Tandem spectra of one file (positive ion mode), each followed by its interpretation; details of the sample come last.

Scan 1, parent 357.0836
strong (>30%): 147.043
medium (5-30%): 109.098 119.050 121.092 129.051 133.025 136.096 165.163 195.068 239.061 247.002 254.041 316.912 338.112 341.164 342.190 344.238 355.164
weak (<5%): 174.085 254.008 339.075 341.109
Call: Likely Coumaroyl + C6H9O8, O=C(C=Cc1ccc(O)cc1)OC(C(=O)O)C(O)C(O)C(O)C(=O)O (C15H16O10, [M+H]+). This scan alone may not settle the call. Eluted at 1.4 min.
Possible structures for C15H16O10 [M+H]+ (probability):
Coumaroyl + C6H9O8, O=C(C=Cc1ccc(O)cc1)OC(C(=O)O)C(O)C(O)C(O)C(=O)O: 0.74
not listed: 0.26
Assigned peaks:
m/z 119.050 C8H7O+
m/z 147.043 C9H7O2+ coumaroyl acylium

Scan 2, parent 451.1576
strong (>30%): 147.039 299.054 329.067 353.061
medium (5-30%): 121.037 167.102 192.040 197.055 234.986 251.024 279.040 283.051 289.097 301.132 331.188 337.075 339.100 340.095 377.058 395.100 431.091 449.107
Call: Not annotated. Eluted at 2.0 min.

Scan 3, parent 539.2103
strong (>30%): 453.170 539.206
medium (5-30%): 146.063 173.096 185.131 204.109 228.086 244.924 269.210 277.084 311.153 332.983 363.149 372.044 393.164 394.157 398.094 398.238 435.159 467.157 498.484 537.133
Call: Candidate ion formulas, none certain: C20H36N4O11P+ 0.08. Eluted at 3.6 min.

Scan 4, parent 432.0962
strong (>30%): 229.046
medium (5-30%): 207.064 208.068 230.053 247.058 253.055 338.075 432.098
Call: No confident match or formula. Eluted at 4.2 min.

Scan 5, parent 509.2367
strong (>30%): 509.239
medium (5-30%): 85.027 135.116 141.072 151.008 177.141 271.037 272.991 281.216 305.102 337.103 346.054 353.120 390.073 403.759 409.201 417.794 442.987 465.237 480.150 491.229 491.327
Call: No annotation. Eluted at 4.4 min.

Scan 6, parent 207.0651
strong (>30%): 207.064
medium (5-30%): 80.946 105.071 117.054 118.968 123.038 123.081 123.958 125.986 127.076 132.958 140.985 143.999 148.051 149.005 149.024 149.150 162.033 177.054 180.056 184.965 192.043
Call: Ion C11H11O4+, likely [M+H]+ of C11H10O4; structure open. Eluted at 4.7 min.

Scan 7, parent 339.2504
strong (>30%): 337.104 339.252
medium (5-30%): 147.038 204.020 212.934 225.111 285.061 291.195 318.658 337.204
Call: Tentative composition C18H36NaO4+. Eluted at 6.4 min.

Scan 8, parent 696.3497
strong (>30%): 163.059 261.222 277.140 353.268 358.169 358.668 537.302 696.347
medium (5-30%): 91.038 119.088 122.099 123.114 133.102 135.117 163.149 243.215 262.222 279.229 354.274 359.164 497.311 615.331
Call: No confident match or formula. Eluted at 6.4 min.

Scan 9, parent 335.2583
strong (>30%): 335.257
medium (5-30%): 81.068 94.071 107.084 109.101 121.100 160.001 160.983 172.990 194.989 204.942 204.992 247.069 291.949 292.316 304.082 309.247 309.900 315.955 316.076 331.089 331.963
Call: Tentative composition C21H35O3+. Eluted at 7.4 min.

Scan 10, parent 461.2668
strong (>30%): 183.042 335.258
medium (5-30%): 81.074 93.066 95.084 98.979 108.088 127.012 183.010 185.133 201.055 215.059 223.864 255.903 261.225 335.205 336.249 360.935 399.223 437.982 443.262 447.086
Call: Ion C23H42O7P+, likely [M+H]+ of C23H41O7P; structure open. Eluted at 7.5 min.

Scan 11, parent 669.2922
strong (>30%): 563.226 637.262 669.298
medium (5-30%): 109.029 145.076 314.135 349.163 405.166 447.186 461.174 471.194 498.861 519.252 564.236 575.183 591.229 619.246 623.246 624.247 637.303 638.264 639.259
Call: Precursor loses CH4O to 637.262, C2H6O to 623.246. Eluted at 8.2 min.

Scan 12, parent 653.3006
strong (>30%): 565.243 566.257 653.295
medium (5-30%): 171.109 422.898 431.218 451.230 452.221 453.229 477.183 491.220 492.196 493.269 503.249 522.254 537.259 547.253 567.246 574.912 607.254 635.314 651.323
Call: Candidate ion formulas, none certain: C40H42N2NaO5+ 0.18. Precursor loses C2H6O to 607.254. Eluted at 10.4 min.

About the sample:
Organism: Citrus medica
MS platform: maXis 4G
Preparation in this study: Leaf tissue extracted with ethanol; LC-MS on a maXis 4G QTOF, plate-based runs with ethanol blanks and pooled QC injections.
Sample: strain: Citron; extract: ethanol; material: leaf
Dataset: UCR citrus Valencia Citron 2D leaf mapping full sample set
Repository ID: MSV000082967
